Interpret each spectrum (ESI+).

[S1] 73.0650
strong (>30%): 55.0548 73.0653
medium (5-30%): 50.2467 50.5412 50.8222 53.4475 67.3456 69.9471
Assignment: Best ion formula, uncertain: C4H9O+. RT 262 s.

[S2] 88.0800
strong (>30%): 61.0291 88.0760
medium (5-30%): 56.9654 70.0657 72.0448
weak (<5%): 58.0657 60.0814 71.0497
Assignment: No confident formula. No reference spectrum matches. RT 262 s.

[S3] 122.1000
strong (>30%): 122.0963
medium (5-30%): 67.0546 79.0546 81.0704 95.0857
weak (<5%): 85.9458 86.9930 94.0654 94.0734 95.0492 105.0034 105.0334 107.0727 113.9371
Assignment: No confident formula. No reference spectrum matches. RT 261 s.

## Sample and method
Organisms in the study include: Bacteria, Fungi
MS platform: Q Exactive Plus
Preparation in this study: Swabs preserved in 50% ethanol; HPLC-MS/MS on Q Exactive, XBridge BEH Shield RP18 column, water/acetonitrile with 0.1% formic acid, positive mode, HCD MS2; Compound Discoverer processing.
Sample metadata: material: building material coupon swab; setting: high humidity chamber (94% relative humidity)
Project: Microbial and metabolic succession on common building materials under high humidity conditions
